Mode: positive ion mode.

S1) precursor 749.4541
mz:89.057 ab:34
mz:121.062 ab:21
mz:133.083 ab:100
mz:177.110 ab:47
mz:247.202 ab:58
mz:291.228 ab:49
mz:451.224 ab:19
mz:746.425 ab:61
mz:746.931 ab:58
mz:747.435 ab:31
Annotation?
Unknown. Observed at 6.9 min.

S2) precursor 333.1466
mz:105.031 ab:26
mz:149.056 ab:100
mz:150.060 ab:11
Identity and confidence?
Tentative formulas, best first: C14H25N2O5S+, score 0.13. Observed at 6.0 min.

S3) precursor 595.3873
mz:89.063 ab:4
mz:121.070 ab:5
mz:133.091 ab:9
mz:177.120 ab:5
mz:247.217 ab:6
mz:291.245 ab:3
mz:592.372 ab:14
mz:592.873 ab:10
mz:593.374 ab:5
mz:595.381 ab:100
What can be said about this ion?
Ion formula probably C31H56NaO9+. This scan alone may not settle the call. Observed at 7.0 min.

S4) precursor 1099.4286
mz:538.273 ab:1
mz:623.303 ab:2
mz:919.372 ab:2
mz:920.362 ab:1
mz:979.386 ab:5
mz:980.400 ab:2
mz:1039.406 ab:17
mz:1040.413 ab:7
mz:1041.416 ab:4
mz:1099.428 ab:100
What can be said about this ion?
Neutral losses: C2H4O2 to 1039.406, C6H12O6 to 919.372. Observed at 6.3 min.

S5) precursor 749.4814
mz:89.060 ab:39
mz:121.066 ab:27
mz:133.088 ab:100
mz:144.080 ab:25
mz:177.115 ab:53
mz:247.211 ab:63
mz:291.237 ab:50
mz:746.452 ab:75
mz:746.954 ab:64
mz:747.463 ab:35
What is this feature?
By mass alone: 89.060 C4H9O2+. Observed at 6.9 min.

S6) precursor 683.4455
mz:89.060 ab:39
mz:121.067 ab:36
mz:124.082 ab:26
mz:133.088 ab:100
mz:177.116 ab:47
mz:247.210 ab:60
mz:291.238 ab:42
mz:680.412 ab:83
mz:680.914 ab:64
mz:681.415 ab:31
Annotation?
By mass alone: 89.060 C4H9O2+. Observed at 6.9 min.

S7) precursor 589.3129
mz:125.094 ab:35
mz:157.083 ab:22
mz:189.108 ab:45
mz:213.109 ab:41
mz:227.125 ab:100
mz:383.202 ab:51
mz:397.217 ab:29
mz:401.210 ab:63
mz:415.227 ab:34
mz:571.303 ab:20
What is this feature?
Neutral losses: H2O to 571.303. Observed at 5.6 min.

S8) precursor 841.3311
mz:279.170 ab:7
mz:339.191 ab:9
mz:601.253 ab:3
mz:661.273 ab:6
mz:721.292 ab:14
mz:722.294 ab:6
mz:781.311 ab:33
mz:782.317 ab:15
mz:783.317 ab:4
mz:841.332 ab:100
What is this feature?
Neutral losses: C2H4O2 to 781.311, C6H12O6 to 661.273. Observed at 5.7 min.

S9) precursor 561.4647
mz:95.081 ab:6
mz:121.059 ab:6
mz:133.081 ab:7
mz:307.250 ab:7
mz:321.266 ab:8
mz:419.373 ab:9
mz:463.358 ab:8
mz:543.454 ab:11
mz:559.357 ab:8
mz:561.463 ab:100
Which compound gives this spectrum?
Neutral losses: H2O to 543.454. Observed at 6.8 min.

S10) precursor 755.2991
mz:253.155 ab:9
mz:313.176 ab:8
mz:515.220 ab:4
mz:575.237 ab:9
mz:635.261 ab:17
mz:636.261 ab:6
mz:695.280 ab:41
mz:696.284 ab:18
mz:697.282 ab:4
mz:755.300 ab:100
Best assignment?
Neutral losses: C2H4O2 to 695.280, C6H12O6 to 575.237. Observed at 5.5 min.

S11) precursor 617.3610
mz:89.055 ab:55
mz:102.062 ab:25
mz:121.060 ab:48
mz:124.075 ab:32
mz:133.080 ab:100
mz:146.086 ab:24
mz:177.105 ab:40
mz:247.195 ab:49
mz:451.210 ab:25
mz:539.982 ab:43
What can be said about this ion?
Not annotated. Observed at 6.8 min.

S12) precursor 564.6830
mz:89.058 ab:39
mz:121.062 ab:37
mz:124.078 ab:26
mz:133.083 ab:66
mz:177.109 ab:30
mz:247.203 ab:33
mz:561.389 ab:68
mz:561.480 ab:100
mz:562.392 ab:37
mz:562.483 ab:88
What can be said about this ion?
By mass alone: 124.078 C7H10NO+. Observed at 6.9 min.

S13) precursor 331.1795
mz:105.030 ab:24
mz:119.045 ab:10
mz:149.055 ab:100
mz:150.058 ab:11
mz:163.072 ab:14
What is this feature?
Tentative formulas, best first: C15H28N2O4P+, score 0.11. Observed at 6.4 min.

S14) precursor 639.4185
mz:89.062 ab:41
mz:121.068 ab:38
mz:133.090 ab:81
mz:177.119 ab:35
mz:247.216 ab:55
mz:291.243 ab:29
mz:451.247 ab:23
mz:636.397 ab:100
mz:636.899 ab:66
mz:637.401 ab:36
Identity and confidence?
Unknown. Observed at 7.0 min.

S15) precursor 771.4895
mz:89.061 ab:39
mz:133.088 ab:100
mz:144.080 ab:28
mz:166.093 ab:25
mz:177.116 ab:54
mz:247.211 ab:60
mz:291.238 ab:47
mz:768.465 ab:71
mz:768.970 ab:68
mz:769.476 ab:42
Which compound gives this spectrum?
By mass alone: 89.061 C4H9O2+. Observed at 6.9 min.

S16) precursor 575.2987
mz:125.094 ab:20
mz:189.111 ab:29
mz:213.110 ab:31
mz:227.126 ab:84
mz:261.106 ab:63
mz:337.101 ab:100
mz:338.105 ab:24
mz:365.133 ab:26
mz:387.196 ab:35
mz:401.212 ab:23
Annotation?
Ion formula probably C28H47O12+. Some main peaks are unassigned, so the spectrum may be mixed. Observed at 5.4 min.

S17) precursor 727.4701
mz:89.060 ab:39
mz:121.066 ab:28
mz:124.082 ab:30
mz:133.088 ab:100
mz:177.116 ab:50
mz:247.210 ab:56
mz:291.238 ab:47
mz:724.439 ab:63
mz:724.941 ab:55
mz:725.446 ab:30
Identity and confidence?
By mass alone: 89.060 C4H9O2+. Observed at 6.9 min.

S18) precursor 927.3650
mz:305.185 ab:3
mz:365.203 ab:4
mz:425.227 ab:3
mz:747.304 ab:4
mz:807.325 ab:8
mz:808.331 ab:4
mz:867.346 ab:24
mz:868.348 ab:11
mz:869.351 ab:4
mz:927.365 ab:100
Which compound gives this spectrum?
Neutral losses: C2H4O2 to 867.346, C6H12O6 to 747.304. Observed at 5.9 min.

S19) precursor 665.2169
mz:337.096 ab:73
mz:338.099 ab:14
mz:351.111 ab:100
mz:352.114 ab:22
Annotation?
Tentative formulas, best first: C42H33O8+, score 0.10. Observed at 6.4 min.

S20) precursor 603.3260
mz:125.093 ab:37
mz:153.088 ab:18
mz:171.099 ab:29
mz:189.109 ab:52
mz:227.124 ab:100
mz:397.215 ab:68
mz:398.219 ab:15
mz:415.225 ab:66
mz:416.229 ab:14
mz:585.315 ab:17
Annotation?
Ion formula probably C30H49O12+. What was isolated is the M+2 isotope of that ion. Observed at 5.8 min.

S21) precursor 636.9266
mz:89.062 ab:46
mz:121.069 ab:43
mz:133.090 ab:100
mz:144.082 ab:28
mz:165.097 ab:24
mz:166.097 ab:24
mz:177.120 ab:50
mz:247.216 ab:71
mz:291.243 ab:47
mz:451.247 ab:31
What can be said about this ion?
By mass alone: 144.082 C10H10N+. Observed at 7.0 min.

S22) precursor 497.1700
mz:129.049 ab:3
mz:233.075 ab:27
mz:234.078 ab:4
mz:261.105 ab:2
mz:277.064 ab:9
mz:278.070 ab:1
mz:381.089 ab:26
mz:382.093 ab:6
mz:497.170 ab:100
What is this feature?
Ion formula probably C23H29O12+. The call may need more than this one scan. Observed at 5.7 min.

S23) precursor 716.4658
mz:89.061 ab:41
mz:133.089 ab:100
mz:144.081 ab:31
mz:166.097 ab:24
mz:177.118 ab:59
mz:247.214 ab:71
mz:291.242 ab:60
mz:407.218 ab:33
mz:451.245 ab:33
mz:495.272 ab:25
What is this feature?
By mass alone: 89.061 C4H9O2+. Observed at 6.9 min.

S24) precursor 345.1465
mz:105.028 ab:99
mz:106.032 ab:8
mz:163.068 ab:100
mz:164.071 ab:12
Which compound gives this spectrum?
Tentative formulas, best first: C15H25N2O5S+, score 0.10. Observed at 6.8 min.

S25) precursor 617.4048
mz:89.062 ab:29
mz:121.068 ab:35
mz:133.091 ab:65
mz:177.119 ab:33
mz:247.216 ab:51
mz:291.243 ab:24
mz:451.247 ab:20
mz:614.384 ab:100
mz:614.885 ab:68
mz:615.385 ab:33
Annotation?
No confident match or formula. Observed at 7.0 min.

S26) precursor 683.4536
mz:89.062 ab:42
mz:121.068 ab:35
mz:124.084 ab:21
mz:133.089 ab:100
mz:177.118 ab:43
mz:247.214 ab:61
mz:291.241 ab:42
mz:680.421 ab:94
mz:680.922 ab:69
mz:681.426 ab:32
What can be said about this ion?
By mass alone: 89.062 C4H9O2+. Observed at 6.9 min.

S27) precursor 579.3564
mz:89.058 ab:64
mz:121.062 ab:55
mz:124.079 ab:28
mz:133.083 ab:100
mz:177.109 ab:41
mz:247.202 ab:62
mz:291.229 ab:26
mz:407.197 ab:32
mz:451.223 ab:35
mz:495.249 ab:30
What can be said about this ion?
Not annotated. Observed at 6.9 min.

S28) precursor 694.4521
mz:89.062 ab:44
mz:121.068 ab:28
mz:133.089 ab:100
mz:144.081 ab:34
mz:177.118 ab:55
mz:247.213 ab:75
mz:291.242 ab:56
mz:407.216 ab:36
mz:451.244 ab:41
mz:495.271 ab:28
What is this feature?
By mass alone: 89.062 C4H9O2+. Observed at 6.9 min.

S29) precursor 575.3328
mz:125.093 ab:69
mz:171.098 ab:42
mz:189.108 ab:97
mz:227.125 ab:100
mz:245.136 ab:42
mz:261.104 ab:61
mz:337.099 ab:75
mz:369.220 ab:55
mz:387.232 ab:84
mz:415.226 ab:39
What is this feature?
No confident match or formula. Observed at 5.7 min.

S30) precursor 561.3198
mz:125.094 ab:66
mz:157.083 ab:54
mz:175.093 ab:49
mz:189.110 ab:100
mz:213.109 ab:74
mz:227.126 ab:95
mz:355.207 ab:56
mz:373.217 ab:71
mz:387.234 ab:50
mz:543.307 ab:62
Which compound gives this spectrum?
Neutral losses: H2O to 543.307. Observed at 5.5 min.

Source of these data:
Species: Homo sapiens
MS platform: maXis
Preparation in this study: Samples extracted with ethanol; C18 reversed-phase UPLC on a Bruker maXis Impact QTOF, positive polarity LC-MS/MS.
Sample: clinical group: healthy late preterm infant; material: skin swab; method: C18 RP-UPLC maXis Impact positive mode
Tags: SEED, untargeted metabolomics, skin, fecal, oral
Repository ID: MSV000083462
